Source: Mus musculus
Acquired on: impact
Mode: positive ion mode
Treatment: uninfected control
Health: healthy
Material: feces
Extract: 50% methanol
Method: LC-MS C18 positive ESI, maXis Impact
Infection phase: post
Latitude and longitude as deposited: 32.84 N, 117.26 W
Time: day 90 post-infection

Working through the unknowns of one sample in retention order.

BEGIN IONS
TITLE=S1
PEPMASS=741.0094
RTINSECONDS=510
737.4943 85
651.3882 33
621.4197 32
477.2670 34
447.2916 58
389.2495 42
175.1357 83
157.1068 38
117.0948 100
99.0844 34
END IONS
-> No annotation.

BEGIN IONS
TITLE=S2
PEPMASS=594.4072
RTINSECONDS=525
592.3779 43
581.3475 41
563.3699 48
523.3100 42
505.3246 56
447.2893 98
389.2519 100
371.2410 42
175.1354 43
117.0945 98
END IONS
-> Precursor loses CH5N to 563.3699.

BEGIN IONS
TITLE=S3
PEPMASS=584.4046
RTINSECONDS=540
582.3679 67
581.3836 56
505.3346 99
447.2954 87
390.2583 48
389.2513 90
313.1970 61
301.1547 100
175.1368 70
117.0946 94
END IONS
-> Tentative composition C28H58NO11+. The call may need more than this one scan. Some main peaks are unassigned, so the spectrum may be mixed.

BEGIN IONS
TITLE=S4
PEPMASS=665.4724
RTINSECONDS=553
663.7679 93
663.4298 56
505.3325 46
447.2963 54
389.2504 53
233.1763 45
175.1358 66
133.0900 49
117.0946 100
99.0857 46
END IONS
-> No annotation.

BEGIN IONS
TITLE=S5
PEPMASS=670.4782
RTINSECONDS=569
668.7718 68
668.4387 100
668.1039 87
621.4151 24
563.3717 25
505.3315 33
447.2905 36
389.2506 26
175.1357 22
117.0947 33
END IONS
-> Not annotated.

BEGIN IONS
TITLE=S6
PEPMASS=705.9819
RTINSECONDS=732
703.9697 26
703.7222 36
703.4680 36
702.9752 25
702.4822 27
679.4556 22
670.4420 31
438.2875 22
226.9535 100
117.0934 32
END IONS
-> Unknown.
